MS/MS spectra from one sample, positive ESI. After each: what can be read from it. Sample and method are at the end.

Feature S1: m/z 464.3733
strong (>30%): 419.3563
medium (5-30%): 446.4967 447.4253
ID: Tentative composition C28H50NO4+. This scan alone may not settle the call. Some main peaks are unassigned, so the spectrum may be mixed. Elutes at 41.3 min.

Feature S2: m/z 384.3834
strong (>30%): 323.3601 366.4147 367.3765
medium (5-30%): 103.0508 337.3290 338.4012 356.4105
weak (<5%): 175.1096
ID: Tentative composition C24H50NO2+. Some main peaks are unassigned, so the spectrum may be mixed. Elutes at 41.6 min.

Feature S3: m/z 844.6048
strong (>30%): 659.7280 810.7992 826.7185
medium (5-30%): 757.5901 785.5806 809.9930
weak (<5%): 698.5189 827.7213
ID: Tentative composition C46H87NO10P+. This scan alone may not settle the call. Some main peaks are unassigned, so the spectrum may be mixed. Elutes at 41.1 min.

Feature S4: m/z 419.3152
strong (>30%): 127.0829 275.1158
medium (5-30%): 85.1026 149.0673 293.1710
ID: Tentative composition C26H43O4+. This scan alone may not settle the call. Some main peaks are unassigned, so the spectrum may be mixed. Elutes at 41.3 min.

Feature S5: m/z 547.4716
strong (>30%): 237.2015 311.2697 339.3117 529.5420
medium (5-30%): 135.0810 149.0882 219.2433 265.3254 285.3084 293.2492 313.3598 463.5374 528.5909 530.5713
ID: Ion formula C35H63O4+; adduct and structure open. This scan alone may not settle the call. Some main peaks are unassigned, so the spectrum may be mixed. Elutes at 41.2 min.

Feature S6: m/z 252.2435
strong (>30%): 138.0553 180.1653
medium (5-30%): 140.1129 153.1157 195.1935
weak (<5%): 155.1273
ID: Ion formula C15H30N3+; adduct and structure open. This scan alone may not settle the call. Some main peaks are unassigned, so the spectrum may be mixed. Elutes at 41.4 min.

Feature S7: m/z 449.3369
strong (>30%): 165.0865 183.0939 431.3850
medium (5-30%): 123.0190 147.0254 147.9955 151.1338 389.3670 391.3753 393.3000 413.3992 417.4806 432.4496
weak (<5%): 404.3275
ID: Tentative composition C26H45N2O4+. Some main peaks are unassigned, so the spectrum may be mixed. Elutes at 41.2 min.

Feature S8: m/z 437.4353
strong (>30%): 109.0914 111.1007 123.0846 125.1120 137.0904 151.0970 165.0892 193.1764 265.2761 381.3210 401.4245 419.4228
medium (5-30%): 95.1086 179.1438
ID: Tentative composition C29H57O2+. Some main peaks are unassigned, so the spectrum may be mixed. Elutes at 41.6 min.

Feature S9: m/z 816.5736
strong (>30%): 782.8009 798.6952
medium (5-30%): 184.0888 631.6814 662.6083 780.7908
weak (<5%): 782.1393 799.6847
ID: Tentative composition C44H83NO10P+. This scan alone may not settle the call. Some main peaks are unassigned, so the spectrum may be mixed. Elutes at 40.8 min.

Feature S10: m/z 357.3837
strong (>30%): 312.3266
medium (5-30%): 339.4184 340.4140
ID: Mass differences fit C2H7N to 312.3266. Candidate ion formulas, none certain: C22H49N2O+ (38% of fragment height). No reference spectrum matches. Elutes at 40.5 min.

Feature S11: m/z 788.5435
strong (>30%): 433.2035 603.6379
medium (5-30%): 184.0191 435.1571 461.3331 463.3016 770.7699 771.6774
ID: Tentative composition C42H79NO10P+. Some main peaks are unassigned, so the spectrum may be mixed. Elutes at 41.5 min.

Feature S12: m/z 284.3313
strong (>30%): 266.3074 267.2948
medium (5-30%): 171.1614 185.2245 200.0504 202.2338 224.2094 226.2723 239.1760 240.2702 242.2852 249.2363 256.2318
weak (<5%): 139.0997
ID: Tentative composition C19H42N+. Some main peaks are unassigned, so the spectrum may be mixed. Elutes at 41.5 min.

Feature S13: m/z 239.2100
strong (>30%): 182.1538 [C11H20NO+] 239.2116 [C14H27N2O+ (precursor)]
medium (5-30%): 98.0964 [C6H12N+] 124.1120 [C8H14N+] 125.0960 [C8H13O+] 126.1276 [C8H16N+] 127.1310 138.1276 [C9H16N+] 139.1116 [C9H15O+] 164.1434 [C11H18N+] 178.1588 [C12H20N+] 196.1694 [C12H22NO+] 221.2011 [C14H25N2+] 222.1850 [C14H24NO+]
ID: Ion C14H27N2O+, likely [M+H]+ of C14H26N2O; structure open. Estimated probability 0.71. Elutes at 41.4 min.

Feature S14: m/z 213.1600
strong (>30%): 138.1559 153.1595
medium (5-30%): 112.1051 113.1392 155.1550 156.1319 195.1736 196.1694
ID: Ion formula C11H21N2O2+; adduct and structure open. This scan alone may not settle the call. Elutes at 41.1 min.

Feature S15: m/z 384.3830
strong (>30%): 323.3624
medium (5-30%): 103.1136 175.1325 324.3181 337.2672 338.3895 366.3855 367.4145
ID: Ion formula C24H50NO2+; adduct and structure open. Some main peaks are unassigned, so the spectrum may be mixed. Elutes at 40.6 min.

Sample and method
Organism or sample type: Homo sapiens
Instrument: LTQ Orbitrap Velos
Sample metadata: method: lipidomics LC-MS/MS positive mode, HSS T3 column, LTQ Orbitrap Velos; material: primary human airway epithelial cells; time: 0 h; treatment: icMERS-CoV infection
Data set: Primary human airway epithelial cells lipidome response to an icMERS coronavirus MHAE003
